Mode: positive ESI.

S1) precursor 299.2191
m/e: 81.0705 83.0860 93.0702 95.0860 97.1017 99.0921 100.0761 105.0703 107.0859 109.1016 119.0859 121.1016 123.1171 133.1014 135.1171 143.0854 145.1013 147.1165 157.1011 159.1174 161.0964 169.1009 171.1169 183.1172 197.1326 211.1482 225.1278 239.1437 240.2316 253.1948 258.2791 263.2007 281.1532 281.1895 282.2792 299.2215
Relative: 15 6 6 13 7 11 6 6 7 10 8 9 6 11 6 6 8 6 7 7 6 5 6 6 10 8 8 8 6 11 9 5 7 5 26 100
The ion is C15H32NaO4+. Another ion of the same compound would help confirm this. RT 10.0 min.

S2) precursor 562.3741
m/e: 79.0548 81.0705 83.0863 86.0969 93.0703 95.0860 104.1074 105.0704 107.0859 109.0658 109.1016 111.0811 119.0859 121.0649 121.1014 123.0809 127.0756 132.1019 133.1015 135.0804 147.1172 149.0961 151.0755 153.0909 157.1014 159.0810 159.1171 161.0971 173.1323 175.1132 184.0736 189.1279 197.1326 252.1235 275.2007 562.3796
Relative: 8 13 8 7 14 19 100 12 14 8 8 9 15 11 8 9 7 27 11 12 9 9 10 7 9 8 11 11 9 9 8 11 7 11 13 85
Tentative formulas, best first: C32H52NO7+, score 0.90. If C32H52NO7+: fragments: 275.2007 C18H27O2+, 252.1235 C13H18NO4+, 197.1326 C15H17+, 189.1279 C13H17O+, 175.1132 C12H15O+, 173.1323 C13H17+, 161.0971 C11H13O+, 159.1171 C12H15+, 159.0810 C11H11O+, 153.0909 C9H13O2+, 151.0755 C9H11O2+, 149.0961 C10H13O+, 147.1172 C11H15+, 135.0804 C9H11O+, 132.1019 C6H14NO2+, 127.0756 C7H11O2+, 123.0809 C8H11O+, 121.1014 C9H13+, 121.0649 C8H9O+, 119.0859 C9H11+, 111.0811 C7H11O+, 109.1016 C8H13+, 109.0658 C7H9O+, 107.0859 C8H11+, 105.0704 C8H9+, 104.1074 C5H14NO+, 95.0860 C7H11+, 93.0703 C7H9+, 86.0969 C5H12N+, 83.0863 C6H11+, 81.0705 C6H9+, 79.0548 C6H7+. RT 10.0 min.

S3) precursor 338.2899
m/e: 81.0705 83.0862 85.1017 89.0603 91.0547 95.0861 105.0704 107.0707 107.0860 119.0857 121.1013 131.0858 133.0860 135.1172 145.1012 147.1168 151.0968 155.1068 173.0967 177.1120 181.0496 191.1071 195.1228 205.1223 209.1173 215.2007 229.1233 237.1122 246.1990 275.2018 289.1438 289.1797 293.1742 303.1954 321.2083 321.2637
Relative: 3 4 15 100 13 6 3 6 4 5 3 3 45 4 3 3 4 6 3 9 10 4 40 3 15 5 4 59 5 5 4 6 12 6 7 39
[M+NH4]+ of C17H36O5; a weak lead is 2-[2-[2-(2-nonoxyethoxy)ethoxy]ethoxy]ethanol, CCCCCCCCCOCCOCCOCCOCCO or something close to it. Likely class: Organooxygen compounds. RT 10.0 min.
Peak assignments: 85.1017 C6H13+ | 91.0547 C7H7+ | 95.0861 C7H11+ | 107.0707 C4H11O3+ | 119.0857 C9H11+ | 135.1172 C10H15+ | 151.0968 C6H15O4+ (loss of C11H25NO) | 155.1068 C9H15O2+ (loss of C8H25NO3) | 195.1228 C8H19O5+ (loss of C9H21N) | 321.2637 C17H37O5+ (loss of NH3)
Structure candidates for C17H36O5 [M+NH4]+, most likely first: 2-[2-[2-(2-nonoxyethoxy)ethoxy]ethoxy]ethanol, CCCCCCCCCOCCOCCOCCOCCO, p=0.18 | other, p=0.82

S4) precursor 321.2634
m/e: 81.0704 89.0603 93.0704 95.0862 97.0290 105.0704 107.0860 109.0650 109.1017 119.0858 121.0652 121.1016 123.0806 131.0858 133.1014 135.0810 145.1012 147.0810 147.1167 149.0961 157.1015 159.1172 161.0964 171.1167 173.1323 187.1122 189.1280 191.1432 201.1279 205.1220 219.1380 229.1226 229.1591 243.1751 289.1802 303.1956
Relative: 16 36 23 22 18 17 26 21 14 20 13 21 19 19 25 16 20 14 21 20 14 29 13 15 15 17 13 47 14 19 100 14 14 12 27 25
C17H37O5+; most likely C17H36O5 as [M+H]+. No structure assigned. Likely class: Organooxygen compounds. This scan alone may not settle the call. RT 10.0 min.
Peak assignments: 81.0704 C6H9+ | 93.0704 C7H9+ | 95.0862 C7H11+ | 97.0290 C5H5O2+ | 105.0704 C8H9+ | 107.0860 C8H11+ | 109.0650 C7H9O+ | 109.1017 C8H13+ | 119.0858 C9H11+ | 121.0652 C8H9O+ | 121.1016 C9H13+ | 123.0806 C8H11O+ (loss of C9H26O4) | 131.0858 C10H11+ (loss of C7H26O5) | 135.0810 C9H11O+ (loss of C8H26O4) | 147.1167 C11H15+ (loss of C6H22O5) | 149.0961 C10H13O+ (loss of C7H24O4) | 159.1172 C12H15+ (loss of C5H22O5) | 173.1323 C13H17+ (loss of C4H20O5)
Structure candidates for C17H36O5 [M+H]+, most likely first: 2-[2-[2-(2-nonoxyethoxy)ethoxy]ethoxy]ethanol, CCCCCCCCCOCCOCCOCCOCCO, p=0.24 | other, p=0.76

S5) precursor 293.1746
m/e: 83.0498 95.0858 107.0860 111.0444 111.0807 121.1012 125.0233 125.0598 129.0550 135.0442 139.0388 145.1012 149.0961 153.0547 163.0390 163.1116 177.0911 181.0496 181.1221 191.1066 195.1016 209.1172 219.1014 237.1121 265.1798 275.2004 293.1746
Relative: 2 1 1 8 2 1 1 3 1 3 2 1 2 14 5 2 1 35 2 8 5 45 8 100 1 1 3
C17H25O4+; most likely C17H24O4 as [M+H]+. No structure assigned. RT 10.0 min.
Peak assignments: 111.0444 C6H7O2+ (loss of C11H18O2) | 153.0547 C8H9O3+ (loss of C9H16O) | 163.0390 C9H7O3+ (loss of C8H18O) | 181.0496 C9H9O4+ (loss of C8H16) | 191.1066 C12H15O2+ (loss of C5H10O2) | 195.1016 C11H15O3+ (loss of C6H10O) | 209.1172 C12H17O3+ (loss of C5H8O) | 219.1014 C13H15O3+ (loss of C4H10O) | 237.1121 C13H17O4+ (loss of C4H8) | 293.1746 C17H25O4+ (precursor)

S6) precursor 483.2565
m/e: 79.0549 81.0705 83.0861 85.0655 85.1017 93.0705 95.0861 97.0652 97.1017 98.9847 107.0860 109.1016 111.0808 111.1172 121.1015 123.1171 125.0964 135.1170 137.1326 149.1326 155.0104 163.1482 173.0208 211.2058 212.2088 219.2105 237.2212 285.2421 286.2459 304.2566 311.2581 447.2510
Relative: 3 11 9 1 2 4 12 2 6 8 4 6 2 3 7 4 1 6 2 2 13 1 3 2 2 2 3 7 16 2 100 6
Ion formula probably C23H40NaO9+. RT 10.1 min.
Peak assignments: 81.0705 C6H9+ | 83.0861 C6H11+ | 93.0705 C7H9+ | 95.0861 C7H11+ | 97.1017 C7H13+ | 107.0860 C8H11+ | 109.1016 C8H13+ | 121.1015 C9H13+ | 135.1170 C10H15+ | 311.2581 C19H35O3+ (loss of C4H5NaO6)

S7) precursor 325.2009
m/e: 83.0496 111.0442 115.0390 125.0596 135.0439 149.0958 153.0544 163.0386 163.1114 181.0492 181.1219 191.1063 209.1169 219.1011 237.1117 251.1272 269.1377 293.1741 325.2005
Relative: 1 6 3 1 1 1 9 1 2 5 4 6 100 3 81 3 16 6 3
C18H29O5+; most likely C18H28O5 as [M+H]+. No structure assigned. RT 10.1 min.
Peak assignments: 111.0442 C6H7O2+ | 153.0544 C8H9O3+ (loss of C10H20O2) | 181.0492 C9H9O4+ (loss of C9H20O) | 191.1063 C12H15O2+ (loss of C6H14O3) | 209.1169 C12H17O3+ (loss of C6H12O2) | 325.2005 C18H29O5+ (precursor)

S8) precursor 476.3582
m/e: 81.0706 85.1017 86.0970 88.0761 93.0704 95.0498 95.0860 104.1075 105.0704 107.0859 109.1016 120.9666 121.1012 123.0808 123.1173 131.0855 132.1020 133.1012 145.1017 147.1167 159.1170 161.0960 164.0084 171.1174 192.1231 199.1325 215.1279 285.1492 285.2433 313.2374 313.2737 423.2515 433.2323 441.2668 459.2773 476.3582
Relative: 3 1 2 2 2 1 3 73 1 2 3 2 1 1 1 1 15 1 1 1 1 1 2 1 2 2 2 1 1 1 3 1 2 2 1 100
Ion formula probably C25H50NO7+. RT 10.1 min.
Peak assignments: 81.0706 C6H9+ | 95.0860 C7H11+ | 104.1075 C5H14NO+ | 132.1020 C6H14NO2+ | 313.2737 C19H37O3+ (loss of C6H13NO4) | 476.3582 C25H50NO7+ (precursor)
Structure candidates for C25H49NO7 [M+H]+, most likely first: CCCCCCCCCCCCCCC(=O)OCC(O)COC(OCC[N+](C)(C)C)C(=O)[O-], p=0.27 | other, p=0.73

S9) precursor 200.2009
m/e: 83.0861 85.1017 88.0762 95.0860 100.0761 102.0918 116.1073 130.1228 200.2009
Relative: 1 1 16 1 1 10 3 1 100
Likely Dodecanamide, CCCCCCCCCCCC(N)=O or a close isomer (C12H25NO, [M+H]+). RT 10.1 min.
Peak assignments: 83.0861 C6H11+ (loss of C6H15NO) | 88.0762 C4H10NO+ (loss of C8H16) | 100.0761 C5H10NO+ (loss of C7H16) | 102.0918 C5H12NO+ (loss of C7H14) | 116.1073 C6H14NO+ (loss of C6H12) | 130.1228 C7H16NO+ (loss of C5H10) | 200.2009 C12H26NO+ (precursor)
Structure candidates for C12H25NO [M+H]+, most likely first: Dodecanamide, CCCCCCCCCCCC(N)=O, p=0.82 | other, p=0.18

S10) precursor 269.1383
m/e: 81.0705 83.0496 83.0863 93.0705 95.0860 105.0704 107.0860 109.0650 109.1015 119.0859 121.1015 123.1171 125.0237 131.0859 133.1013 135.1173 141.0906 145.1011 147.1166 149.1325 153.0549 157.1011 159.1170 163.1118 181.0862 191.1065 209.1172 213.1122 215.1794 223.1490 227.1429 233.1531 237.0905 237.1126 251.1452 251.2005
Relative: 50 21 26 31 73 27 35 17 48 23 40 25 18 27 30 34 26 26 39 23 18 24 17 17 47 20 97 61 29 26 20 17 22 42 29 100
C14H21O5+; most likely C14H20O5 as [M+H]+. No structure assigned. RT 10.1 min.
Peak assignments: 81.0705 C6H9+ (loss of C8H12O5) | 83.0496 C5H7O+ (loss of C9H14O4) | 83.0863 C6H11+ (loss of C8H10O5) | 93.0705 C7H9+ (loss of C7H12O5) | 95.0860 C7H11+ (loss of C7H10O5) | 105.0704 C8H9+ (loss of C6H12O5) | 107.0860 C8H11+ (loss of C6H10O5) | 109.0650 C7H9O+ (loss of C7H12O4) | 109.1015 C8H13+ (loss of C6H8O5) | 119.0859 C9H11+ (loss of C5H10O5) | 121.1015 C9H13+ (loss of C5H8O5) | 123.1171 C9H15+ (loss of C5H6O5) | 125.0237 C6H5O3+ (loss of C8H16O2) | 131.0859 C10H11+ (loss of C4H10O5) | 135.1173 C10H15+ (loss of C4H6O5) | 141.0906 C8H13O2+ (loss of C6H8O3) | 147.1166 C11H15+ (loss of C3H6O5) | 149.1325 C11H17+ (loss of C3H4O5) | 153.0549 C8H9O3+ (loss of C6H12O2) | 159.1170 C12H15+ (loss of C2H6O5) | 163.1118 C11H15O+ (loss of C3H6O4) | 181.0862 C10H13O3+ (loss of C4H8O2) | 191.1065 C12H15O2+ (loss of C2H6O3) | 209.1172 C12H17O3+ (loss of C2H4O2) | 213.1122 C11H17O4+ (loss of C3H4O) | 237.1126 C13H17O4+ (loss of CH4O)

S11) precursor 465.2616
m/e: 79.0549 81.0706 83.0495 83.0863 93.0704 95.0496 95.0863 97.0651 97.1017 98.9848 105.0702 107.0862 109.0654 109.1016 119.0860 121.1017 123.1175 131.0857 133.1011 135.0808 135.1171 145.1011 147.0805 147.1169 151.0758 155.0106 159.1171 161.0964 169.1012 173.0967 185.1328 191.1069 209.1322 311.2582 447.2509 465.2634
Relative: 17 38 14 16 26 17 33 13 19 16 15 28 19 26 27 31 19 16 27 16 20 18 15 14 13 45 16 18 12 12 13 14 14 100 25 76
Ion formula probably C22H42O8P+. Likely class: Glycerophospholipids. This scan alone may not settle the call. RT 10.1 min.
Peak assignments: 79.0549 C6H7+ | 81.0706 C6H9+ | 83.0495 C5H7O+ | 83.0863 C6H11+ | 93.0704 C7H9+ | 95.0496 C6H7O+ | 95.0863 C7H11+ | 97.0651 C6H9O+ | 97.1017 C7H13+ | 98.9848 H4O4P+ | 105.0702 C8H9+ | 107.0862 C8H11+ | 109.0654 C7H9O+ | 109.1016 C8H13+ | 119.0860 C9H11+ | 121.1017 C9H13+ | 123.1175 C9H15+ | 131.0857 C10H11+ | 135.0808 C9H11O+ | 135.1171 C10H15+ | 147.0805 C10H11O+ | 147.1169 C11H15+ | 151.0758 C9H11O2+ | 155.0106 C3H8O5P+ | 159.1171 C12H15+ | 161.0964 C11H13O+ | 169.1012 C13H13+ | 185.1328 C14H17+ | 191.1069 C12H15O2+ | 209.1322 C16H17+ | 311.2582 C19H35O3+ (loss of C3H7O5P) | 447.2509 C22H40O7P+ (loss of H2O) | 465.2634 C22H42O8P+ (precursor)

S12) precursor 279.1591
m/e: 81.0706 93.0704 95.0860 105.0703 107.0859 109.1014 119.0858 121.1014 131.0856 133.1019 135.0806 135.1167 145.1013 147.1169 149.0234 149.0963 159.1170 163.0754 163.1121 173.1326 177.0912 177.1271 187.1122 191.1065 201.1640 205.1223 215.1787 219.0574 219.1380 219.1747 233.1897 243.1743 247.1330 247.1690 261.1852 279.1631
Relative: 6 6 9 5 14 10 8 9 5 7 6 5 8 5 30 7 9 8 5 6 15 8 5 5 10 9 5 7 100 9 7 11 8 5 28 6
C16H23O4+; most likely C16H22O4 as [M+H]+. No structure assigned. RT 10.1 min.
Peak assignments: 81.0706 C6H9+ (loss of C10H14O4) | 93.0704 C7H9+ (loss of C9H14O4) | 95.0860 C7H11+ (loss of C9H12O4) | 105.0703 C8H9+ (loss of C8H14O4) | 107.0859 C8H11+ (loss of C8H12O4) | 109.1014 C8H13+ (loss of C8H10O4) | 119.0858 C9H11+ (loss of C7H12O4) | 121.1014 C9H13+ (loss of C7H10O4) | 131.0856 C10H11+ (loss of C6H12O4) | 135.0806 C9H11O+ (loss of C7H12O3) | 135.1167 C10H15+ (loss of C6H8O4) | 147.1169 C11H15+ (loss of C5H8O4) | 149.0234 C8H5O3+ (loss of C8H18O) | 149.0963 C10H13O+ (loss of C6H10O3) | 159.1170 C12H15+ (loss of C4H8O4) | 163.0754 C10H11O2+ (loss of C6H12O2) | 163.1121 C11H15O+ (loss of C5H8O3) | 173.1326 C13H17+ (loss of C3H6O4) | 177.0912 C11H13O2+ (loss of C5H10O2) | 177.1271 C12H17O+ (loss of C4H6O3) | 187.1122 C13H15O+ (loss of C3H8O3) | 191.1065 C12H15O2+ (loss of C4H8O2) | 201.1640 C15H21+ (loss of CH2O4) | 205.1223 C13H17O2+ (loss of C3H6O2) | 219.1380 C14H19O2+ (loss of C2H4O2) | 247.1330 C15H19O3+ (loss of CH4O) | 279.1631 C16H23O4+ (precursor)

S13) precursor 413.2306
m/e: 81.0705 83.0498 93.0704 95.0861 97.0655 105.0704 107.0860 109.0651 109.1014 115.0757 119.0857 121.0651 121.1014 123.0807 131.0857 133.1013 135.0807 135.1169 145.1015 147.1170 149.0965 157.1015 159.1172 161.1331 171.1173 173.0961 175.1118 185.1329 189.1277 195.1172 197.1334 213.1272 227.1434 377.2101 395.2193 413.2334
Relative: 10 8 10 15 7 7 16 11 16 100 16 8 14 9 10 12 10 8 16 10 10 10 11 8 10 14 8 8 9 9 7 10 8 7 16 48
Ion formula probably C25H33O5+. Another ion of the same compound would help confirm this. RT 10.2 min.
Peak assignments: 81.0705 C6H9+ | 83.0498 C5H7O+ | 93.0704 C7H9+ | 95.0861 C7H11+ | 97.0655 C6H9O+ | 105.0704 C8H9+ | 107.0860 C8H11+ | 109.0651 C7H9O+ | 109.1014 C8H13+ | 115.0757 C6H11O2+ | 119.0857 C9H11+ | 121.0651 C8H9O+ | 121.1014 C9H13+ | 123.0807 C8H11O+ | 131.0857 C10H11+ | 135.0807 C9H11O+ | 135.1169 C10H15+ | 147.1170 C11H15+ | 149.0965 C10H13O+ | 159.1172 C12H15+ | 161.1331 C12H17+ | 171.1173 C13H15+ | 175.1118 C12H15O+ | 185.1329 C14H17+ | 189.1277 C13H17O+ | 195.1172 C15H15+ | 197.1334 C15H17+ | 213.1272 C15H17O+ | 227.1434 C16H19O+ (loss of C9H14O4) | 413.2334 C25H33O5+ (precursor)

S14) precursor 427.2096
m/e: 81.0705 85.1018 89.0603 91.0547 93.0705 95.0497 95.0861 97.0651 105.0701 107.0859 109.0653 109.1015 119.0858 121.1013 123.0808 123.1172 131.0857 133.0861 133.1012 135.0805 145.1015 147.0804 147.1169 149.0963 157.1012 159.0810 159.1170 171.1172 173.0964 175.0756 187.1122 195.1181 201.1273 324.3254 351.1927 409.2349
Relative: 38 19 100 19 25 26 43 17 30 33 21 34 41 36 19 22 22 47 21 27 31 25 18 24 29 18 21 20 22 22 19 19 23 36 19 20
Ion formula probably C23H32NaO6+. Another ion of the same compound would help confirm this. RT 10.2 min.
Peak assignments: 81.0705 C6H9+ | 85.1018 C6H13+ | 91.0547 C7H7+ | 93.0705 C7H9+ | 95.0497 C6H7O+ | 95.0861 C7H11+ | 97.0651 C6H9O+ | 105.0701 C8H9+ | 107.0859 C8H11+ | 109.0653 C7H9O+ | 109.1015 C8H13+ | 119.0858 C9H11+ | 121.1013 C9H13+ | 123.0808 C8H11O+ | 123.1172 C9H15+ | 131.0857 C10H11+ | 135.0805 C9H11O+ | 147.0804 C10H11O+ | 147.1169 C11H15+ | 149.0963 C10H13O+ | 159.0810 C11H11O+ | 159.1170 C12H15+ | 171.1172 C13H15+ | 175.0756 C11H11O2+ | 187.1122 C13H15O+ | 195.1181 C15H15+ | 201.1273 C14H17O+

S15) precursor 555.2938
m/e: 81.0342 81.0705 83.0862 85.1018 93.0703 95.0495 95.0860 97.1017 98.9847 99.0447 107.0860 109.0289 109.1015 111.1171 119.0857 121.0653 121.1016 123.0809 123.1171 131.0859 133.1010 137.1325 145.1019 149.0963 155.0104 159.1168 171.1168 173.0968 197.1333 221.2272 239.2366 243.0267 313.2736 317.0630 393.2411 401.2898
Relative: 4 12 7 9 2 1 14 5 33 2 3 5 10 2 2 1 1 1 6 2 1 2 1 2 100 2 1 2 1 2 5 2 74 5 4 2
Probably LPI 16:0, C25H49O12P, as [M+H-H2O]+. RT 10.2 min.
Peak assignments: 81.0705 C6H9+ | 83.0862 C6H11+ | 85.1018 C6H13+ | 95.0860 C7H11+ | 97.1017 C7H13+ | 98.9847 H4O4P+ | 109.0289 C6H5O2+ | 109.1015 C8H13+ | 123.1171 C9H15+ | 155.0104 C3H8O5P+

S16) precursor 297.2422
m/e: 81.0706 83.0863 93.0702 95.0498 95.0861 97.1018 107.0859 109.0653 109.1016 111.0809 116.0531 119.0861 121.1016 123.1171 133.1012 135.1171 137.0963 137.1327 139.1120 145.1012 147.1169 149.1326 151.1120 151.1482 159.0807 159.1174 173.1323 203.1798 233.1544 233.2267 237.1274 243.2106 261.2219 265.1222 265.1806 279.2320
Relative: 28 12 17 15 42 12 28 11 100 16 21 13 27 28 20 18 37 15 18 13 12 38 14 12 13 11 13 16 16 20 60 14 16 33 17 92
C18H33O3+; most likely C18H32O3 as [M+H]+. No structure assigned. RT 10.2 min.
Peak assignments: 81.0706 C6H9+ | 83.0863 C6H11+ | 93.0702 C7H9+ | 95.0498 C6H7O+ | 95.0861 C7H11+ | 97.1018 C7H13+ | 107.0859 C8H11+ (loss of C10H22O3) | 109.0653 C7H9O+ (loss of C11H24O2) | 109.1016 C8H13+ (loss of C10H20O3) | 111.0809 C7H11O+ (loss of C11H22O2) | 119.0861 C9H11+ (loss of C9H22O3) | 121.1016 C9H13+ (loss of C9H20O3) | 123.1171 C9H15+ (loss of C9H18O3) | 135.1171 C10H15+ (loss of C8H18O3) | 137.0963 C9H13O+ (loss of C9H20O2) | 137.1327 C10H17+ (loss of C8H16O3) | 139.1120 C9H15O+ (loss of C9H18O2) | 147.1169 C11H15+ (loss of C7H18O3) | 149.1326 C11H17+ (loss of C7H16O3) | 151.1120 C10H15O+ (loss of C8H18O2) | 151.1482 C11H19+ (loss of C7H14O3) | 159.1174 C12H15+ (loss of C6H18O3) | 203.1798 C15H23+ (loss of C3H10O3) | 233.2267 C17H29+ (loss of CH2O2 + H2O) | 243.2106 C18H27+ (loss of 3 H2O) | 261.2219 C18H29O+ (loss of 2 H2O) | 279.2320 C18H31O2+ (loss of H2O)

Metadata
Source given for the study: environmental samples
MS platform: Q Exactive
Preparation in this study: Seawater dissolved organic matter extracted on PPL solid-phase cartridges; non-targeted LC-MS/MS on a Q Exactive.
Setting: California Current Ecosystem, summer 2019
Extract: PPL solid-phase extraction
Material: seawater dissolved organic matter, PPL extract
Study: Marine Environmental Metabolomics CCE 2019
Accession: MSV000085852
